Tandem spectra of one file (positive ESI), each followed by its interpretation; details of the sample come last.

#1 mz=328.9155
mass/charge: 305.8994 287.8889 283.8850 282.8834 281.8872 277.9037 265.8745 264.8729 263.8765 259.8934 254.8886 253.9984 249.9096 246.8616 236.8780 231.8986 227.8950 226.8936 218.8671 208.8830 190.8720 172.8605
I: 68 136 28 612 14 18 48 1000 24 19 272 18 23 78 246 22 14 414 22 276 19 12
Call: Likely inorganic or metal-containing ion. It comes off at 746 s.

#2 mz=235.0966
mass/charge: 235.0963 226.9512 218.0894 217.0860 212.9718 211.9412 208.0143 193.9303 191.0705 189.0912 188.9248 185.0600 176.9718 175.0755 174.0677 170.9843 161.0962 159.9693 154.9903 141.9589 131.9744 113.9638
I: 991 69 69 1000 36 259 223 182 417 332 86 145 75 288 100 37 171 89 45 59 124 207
ann: [C13H15O4+ (precursor)] - - [C13H13O3+ (H2O lost)] - - - - [C11H11O3+ (C2H4O lost)] [C12H13O2+ (CH2O2 lost)] - [C12H9O2+ (CH6O2 lost)] - [C11H11O2+ (C2H4O2 lost)] - - [C11H13O+ (C2H2O3 lost)] - - - - -
Call: Likely formula C13H14O4 ([M+H]+, ion C13H15O4+). This scan alone may not settle the call. It comes off at 745 s.

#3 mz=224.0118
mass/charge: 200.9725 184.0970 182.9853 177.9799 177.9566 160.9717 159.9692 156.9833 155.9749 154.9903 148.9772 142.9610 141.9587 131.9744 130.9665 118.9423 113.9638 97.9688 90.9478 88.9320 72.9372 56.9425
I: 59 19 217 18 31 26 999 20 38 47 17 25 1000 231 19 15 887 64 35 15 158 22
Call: Likely inorganic or metal-containing ion. It comes off at 743 s.

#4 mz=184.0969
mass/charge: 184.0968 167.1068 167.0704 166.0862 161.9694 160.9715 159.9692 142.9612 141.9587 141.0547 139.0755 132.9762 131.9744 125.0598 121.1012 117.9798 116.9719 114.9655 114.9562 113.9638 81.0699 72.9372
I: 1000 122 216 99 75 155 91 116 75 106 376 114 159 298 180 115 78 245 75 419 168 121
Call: Likely formula C9H13NO3 ([M+H]+, ion C9H14NO3+). It comes off at 746 s.

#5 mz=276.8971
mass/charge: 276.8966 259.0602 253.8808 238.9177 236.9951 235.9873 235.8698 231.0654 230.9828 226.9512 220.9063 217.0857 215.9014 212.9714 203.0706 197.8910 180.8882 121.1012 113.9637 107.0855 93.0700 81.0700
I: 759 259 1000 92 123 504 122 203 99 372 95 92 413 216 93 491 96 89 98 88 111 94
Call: Likely inorganic or metal-containing ion. This scan alone may not settle the call. It comes off at 739 s.

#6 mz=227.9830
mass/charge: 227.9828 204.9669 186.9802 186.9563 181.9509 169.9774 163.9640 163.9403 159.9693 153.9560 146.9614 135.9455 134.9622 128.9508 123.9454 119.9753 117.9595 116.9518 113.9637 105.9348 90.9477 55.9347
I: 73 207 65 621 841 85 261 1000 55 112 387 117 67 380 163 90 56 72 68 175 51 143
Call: Likely inorganic or metal-containing ion. It comes off at 750 s.

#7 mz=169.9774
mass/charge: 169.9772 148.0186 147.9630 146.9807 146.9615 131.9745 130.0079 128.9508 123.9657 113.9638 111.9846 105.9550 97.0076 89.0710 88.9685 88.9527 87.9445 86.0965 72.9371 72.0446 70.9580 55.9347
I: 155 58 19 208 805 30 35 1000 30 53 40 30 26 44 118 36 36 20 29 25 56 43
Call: Likely inorganic or metal-containing ion. It comes off at 745 s.

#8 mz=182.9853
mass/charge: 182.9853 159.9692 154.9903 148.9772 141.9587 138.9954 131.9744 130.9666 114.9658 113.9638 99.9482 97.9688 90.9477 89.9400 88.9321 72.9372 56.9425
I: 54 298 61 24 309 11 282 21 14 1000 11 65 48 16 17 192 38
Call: Likely inorganic or metal-containing ion. It comes off at 742 s.

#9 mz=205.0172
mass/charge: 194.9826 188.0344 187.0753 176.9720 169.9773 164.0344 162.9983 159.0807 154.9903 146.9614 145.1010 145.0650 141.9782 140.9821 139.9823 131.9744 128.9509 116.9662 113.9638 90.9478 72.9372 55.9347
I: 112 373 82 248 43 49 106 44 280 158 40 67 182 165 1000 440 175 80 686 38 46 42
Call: Likely inorganic or metal-containing ion. It comes off at 745 s.

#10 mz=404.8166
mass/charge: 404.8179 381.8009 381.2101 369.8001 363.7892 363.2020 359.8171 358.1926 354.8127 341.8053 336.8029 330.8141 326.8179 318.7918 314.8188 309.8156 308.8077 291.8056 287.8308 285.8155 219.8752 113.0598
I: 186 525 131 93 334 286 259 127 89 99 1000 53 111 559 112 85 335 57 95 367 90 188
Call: Likely inorganic or metal-containing ion. It comes off at 750 s.

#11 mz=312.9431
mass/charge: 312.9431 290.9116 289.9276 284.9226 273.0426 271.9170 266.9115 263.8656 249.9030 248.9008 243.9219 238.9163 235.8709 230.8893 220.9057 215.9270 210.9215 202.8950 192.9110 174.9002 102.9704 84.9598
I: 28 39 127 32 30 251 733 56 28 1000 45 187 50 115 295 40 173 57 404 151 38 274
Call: Likely inorganic or metal-containing ion. It comes off at 743 s.

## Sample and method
Source: Alternaria
Instrument: Q Exactive
This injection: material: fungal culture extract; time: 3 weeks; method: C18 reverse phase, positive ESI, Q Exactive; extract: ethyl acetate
Data set: Chemical and Genetic Fungal Diversity
